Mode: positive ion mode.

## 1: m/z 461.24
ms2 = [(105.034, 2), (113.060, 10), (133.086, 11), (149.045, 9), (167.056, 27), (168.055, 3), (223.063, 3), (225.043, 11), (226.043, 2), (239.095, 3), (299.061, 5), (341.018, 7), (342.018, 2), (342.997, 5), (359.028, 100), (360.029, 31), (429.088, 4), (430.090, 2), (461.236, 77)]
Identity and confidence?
Likely siloxane background ion. Elutes at 5.3 min.

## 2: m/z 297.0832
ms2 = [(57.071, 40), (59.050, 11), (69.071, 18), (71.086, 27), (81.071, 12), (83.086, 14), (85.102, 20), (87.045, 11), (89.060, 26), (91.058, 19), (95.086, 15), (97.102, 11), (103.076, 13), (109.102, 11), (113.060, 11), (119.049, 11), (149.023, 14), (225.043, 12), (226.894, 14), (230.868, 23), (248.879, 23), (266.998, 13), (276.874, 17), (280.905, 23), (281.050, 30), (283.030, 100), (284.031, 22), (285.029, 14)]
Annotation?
Small ions: 113.060 C6H9O2+, 103.076 C5H11O2+, 95.086 C7H11+, 89.060 C4H9O2+, 87.045 C4H7O2+, 85.102 C6H13+, 83.086 C6H11+, 81.071 C6H9+, 71.086 C5H11+, 69.071 C5H9+. No confident formula. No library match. Elutes at 5.3 min.

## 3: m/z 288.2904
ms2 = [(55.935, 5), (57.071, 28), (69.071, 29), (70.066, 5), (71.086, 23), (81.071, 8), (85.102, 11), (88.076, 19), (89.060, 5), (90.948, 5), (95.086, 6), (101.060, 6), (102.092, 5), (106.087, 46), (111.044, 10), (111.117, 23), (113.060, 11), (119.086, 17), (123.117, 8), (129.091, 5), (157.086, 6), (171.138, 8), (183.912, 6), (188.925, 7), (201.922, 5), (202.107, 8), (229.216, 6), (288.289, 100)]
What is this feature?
Small ions: 106.087 C4H12NO2+, 102.092 C5H12NO+, 89.060 C4H9O2+, 88.076 C4H10NO+, 85.102 C6H13+, 81.071 C6H9+, 71.086 C5H11+, 70.066 C4H8N+, 69.071 C5H9+, 57.071 C4H9+. No confident formula. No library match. Elutes at 5.3 min.

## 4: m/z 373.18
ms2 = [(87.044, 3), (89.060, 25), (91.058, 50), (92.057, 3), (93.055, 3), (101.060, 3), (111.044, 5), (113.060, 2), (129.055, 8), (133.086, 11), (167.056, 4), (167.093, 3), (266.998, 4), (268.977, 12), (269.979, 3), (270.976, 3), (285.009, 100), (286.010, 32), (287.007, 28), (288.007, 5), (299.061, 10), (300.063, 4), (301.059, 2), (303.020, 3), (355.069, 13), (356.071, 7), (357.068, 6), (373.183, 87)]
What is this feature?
Small ions: 129.055 C6H9O3+, 111.044 C6H7O2+, 89.060 C4H9O2+. No confident formula. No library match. Elutes at 5.3 min.

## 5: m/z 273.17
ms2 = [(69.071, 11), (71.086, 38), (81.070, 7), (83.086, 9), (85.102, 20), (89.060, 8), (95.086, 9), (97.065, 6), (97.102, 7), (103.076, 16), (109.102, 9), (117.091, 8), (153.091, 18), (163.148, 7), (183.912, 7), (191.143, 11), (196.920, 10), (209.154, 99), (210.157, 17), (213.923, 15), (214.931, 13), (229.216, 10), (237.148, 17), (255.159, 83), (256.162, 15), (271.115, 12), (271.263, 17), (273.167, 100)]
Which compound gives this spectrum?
Small ions: 163.148 C12H19+, 117.091 C6H13O2+, 109.102 C8H13+, 103.076 C5H11O2+, 97.102 C7H13+, 97.065 C6H9O+, 95.086 C7H11+, 89.060 C4H9O2+, 85.102 C6H13+, 83.086 C6H11+, 81.070 C6H9+, 71.086 C5H11+, 69.071 C5H9+. No confident formula. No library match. Elutes at 5.3 min.

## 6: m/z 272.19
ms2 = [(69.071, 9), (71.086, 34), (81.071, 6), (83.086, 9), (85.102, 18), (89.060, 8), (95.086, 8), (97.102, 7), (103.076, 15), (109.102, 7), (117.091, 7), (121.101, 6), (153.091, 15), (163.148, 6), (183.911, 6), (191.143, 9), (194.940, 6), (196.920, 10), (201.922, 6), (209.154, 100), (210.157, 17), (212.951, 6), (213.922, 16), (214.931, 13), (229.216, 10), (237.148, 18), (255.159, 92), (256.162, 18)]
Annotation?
Small ions: 121.101 C9H13+, 109.102 C8H13+, 97.102 C7H13+, 95.086 C7H11+, 85.102 C6H13+, 83.086 C6H11+, 81.071 C6H9+, 71.086 C5H11+, 69.071 C5H9+. No confident formula. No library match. Elutes at 5.3 min.

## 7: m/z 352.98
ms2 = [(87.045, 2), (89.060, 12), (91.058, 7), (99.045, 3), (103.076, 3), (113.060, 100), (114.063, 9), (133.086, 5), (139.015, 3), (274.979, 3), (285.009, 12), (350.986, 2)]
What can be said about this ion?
Small ions: 113.060 C6H9O2+, 89.060 C4H9O2+. No confident formula. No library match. Elutes at 5.3 min.

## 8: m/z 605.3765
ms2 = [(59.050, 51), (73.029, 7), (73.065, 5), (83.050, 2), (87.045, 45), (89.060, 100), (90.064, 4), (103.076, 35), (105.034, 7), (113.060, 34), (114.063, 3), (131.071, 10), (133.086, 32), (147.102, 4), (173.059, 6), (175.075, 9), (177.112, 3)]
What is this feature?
Small ions: 131.071 C6H11O3+, 113.060 C6H9O2+, 103.076 C5H11O2+, 89.060 C4H9O2+, 87.045 C4H7O2+, 73.065 C4H9O+, 73.029 C3H5O2+, 59.050 C3H7O+. No confident formula. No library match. Elutes at 5.3 min.

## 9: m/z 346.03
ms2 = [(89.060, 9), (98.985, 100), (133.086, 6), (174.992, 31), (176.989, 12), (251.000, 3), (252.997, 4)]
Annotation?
Small ions: 89.060 C4H9O2+. No confident formula. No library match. Elutes at 5.3 min.

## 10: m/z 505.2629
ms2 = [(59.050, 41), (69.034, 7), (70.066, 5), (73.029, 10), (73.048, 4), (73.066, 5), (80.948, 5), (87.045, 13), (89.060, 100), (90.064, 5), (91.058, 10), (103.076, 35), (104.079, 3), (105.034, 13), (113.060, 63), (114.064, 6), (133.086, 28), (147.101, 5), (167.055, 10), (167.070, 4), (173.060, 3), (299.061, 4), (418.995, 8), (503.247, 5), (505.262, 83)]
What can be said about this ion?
Small ions: 113.060 C6H9O2+, 103.076 C5H11O2+, 89.060 C4H9O2+, 87.045 C4H7O2+, 73.029 C3H5O2+, 69.034 C4H5O+, 59.050 C3H7O+. No confident formula. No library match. Elutes at 5.3 min.

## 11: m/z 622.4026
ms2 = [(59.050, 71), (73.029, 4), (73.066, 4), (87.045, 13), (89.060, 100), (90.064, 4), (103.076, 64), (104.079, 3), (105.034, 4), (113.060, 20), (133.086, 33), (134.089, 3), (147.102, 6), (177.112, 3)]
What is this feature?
Small ions: 147.102 C7H15O3+, 113.060 C6H9O2+, 103.076 C5H11O2+, 89.060 C4H9O2+, 87.045 C4H7O2+. No confident formula. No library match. Elutes at 5.3 min.

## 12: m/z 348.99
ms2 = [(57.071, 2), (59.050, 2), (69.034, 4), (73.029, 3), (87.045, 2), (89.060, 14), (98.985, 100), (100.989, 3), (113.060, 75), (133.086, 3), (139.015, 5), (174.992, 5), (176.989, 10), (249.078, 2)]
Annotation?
Small ions: 113.060 C6H9O2+, 89.060 C4H9O2+. No confident formula. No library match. Elutes at 5.3 min.

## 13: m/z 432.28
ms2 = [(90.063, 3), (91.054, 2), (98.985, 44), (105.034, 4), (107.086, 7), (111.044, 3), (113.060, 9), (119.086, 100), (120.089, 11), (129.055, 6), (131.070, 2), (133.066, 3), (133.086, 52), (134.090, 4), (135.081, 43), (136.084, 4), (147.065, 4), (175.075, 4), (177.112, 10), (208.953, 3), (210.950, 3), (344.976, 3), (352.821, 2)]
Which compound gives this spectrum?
Small ions: 119.086 C9H11+, 113.060 C6H9O2+, 107.086 C8H11+. No confident formula. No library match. Elutes at 5.3 min.

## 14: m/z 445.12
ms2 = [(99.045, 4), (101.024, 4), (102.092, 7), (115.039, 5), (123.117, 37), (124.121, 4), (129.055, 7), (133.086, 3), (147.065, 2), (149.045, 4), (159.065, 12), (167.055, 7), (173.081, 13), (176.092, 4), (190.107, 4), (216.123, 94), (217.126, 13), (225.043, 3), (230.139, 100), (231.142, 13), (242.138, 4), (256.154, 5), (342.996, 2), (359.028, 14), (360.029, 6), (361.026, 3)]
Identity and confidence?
Likely siloxane background ion. A better scan would help confirm this. Elutes at 5.3 min.

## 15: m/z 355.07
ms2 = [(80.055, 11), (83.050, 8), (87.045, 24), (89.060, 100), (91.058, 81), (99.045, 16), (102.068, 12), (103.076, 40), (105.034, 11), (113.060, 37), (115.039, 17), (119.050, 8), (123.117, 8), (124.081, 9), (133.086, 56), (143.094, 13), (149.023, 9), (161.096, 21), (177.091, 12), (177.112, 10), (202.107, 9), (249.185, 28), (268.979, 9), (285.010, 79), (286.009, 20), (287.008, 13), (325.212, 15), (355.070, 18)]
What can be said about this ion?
Small ions: 123.117 C9H15+, 115.039 C5H7O3+, 113.060 C6H9O2+, 103.076 C5H11O2+, 99.045 C5H7O2+, 89.060 C4H9O2+, 87.045 C4H7O2+, 83.050 C5H7O+. No confident formula. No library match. Elutes at 5.4 min.

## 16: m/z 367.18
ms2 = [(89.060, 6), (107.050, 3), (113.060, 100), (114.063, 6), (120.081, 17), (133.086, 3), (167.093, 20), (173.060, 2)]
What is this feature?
Small ions: 120.081 C8H10N+, 113.060 C6H9O2+, 89.060 C4H9O2+. No confident formula. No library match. Elutes at 5.4 min.

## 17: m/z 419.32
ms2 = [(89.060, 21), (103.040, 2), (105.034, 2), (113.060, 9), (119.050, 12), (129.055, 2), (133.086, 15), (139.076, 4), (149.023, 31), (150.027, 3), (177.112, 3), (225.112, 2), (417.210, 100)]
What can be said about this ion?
Small ions: 113.060 C6H9O2+, 89.060 C4H9O2+. No confident formula. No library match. Elutes at 5.4 min.

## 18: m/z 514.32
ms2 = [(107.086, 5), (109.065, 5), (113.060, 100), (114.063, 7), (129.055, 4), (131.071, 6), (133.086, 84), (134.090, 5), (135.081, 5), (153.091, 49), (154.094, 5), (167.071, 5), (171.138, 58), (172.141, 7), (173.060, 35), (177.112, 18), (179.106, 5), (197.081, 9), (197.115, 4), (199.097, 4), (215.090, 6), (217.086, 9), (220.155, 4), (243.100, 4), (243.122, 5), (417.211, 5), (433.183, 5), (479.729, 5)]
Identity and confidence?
Small ions: 135.081 C9H11O+, 131.071 C6H11O3+, 113.060 C6H9O2+, 109.065 C7H9O+. No confident formula. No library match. Elutes at 5.4 min.

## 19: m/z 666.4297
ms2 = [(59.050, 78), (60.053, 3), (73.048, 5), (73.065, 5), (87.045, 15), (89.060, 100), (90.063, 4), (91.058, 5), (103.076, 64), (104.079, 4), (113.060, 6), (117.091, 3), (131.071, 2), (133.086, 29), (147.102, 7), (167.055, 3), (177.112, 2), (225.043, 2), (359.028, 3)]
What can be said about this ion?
Small ions: 147.102 C7H15O3+, 113.060 C6H9O2+, 103.076 C5H11O2+, 89.060 C4H9O2+, 87.045 C4H7O2+, 59.050 C3H7O+. No confident formula. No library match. Elutes at 5.4 min.

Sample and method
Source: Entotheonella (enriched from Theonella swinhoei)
MS platform: Q Exactive
Project: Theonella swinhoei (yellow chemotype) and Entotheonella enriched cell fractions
